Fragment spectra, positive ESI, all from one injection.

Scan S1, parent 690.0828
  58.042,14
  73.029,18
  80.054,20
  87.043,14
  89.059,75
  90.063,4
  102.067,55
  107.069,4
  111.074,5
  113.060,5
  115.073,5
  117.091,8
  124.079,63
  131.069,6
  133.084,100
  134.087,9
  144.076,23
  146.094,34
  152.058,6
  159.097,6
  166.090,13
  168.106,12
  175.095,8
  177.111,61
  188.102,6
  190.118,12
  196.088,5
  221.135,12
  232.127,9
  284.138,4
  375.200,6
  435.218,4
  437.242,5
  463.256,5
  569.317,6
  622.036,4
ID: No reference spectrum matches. No confident formula. Small ions: 117.091 C6H13O2+, 89.059 C4H9O2+, 87.043 C4H7O2+. Commonly read as 89.059 (polyethylene glycol unit), though other structures fit. Retention 5.3 min.

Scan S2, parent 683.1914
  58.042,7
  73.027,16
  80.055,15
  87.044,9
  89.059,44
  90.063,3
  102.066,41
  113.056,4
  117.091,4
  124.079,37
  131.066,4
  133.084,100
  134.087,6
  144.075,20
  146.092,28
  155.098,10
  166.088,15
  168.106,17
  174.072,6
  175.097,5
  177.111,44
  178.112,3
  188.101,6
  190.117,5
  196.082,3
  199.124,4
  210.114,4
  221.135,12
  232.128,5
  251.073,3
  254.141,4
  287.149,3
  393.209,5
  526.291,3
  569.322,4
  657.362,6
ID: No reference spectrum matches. No confident formula. Small ions: 89.059 C4H9O2+, 87.044 C4H7O2+, 73.027 C3H5O2+. Commonly read as 89.059 (polyethylene glycol unit), though other structures fit. Retention 5.3 min.

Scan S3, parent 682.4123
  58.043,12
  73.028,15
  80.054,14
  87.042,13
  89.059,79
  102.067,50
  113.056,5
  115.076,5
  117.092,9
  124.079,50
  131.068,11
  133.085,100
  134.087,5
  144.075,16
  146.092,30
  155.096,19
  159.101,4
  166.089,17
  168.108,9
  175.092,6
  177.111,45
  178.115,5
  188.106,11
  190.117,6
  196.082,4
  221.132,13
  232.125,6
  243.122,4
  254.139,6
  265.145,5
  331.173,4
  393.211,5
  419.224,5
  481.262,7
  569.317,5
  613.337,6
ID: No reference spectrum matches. No confident formula. Small ions: 89.059 C4H9O2+, 73.028 C3H5O2+. Commonly read as 89.059 (polyethylene glycol unit), though other structures fit. Retention 5.3 min.

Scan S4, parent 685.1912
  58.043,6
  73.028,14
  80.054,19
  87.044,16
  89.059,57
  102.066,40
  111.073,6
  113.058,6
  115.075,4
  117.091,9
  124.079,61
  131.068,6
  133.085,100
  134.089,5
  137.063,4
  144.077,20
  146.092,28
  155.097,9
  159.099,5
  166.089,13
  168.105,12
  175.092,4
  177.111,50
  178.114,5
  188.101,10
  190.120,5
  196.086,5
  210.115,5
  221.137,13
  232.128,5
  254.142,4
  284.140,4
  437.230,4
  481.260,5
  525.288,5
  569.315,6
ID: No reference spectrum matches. No confident formula. Small ions: 89.059 C4H9O2+, 87.044 C4H7O2+, 73.028 C3H5O2+. Commonly read as 89.059 (polyethylene glycol unit), though other structures fit. Retention 5.2 min.

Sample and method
Source: Homo sapiens
MS platform: impact
Treatment: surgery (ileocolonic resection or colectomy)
Material: feces
Clinical group: Crohn's disease
Title: SEED Grants - IBD Fecal
Accession: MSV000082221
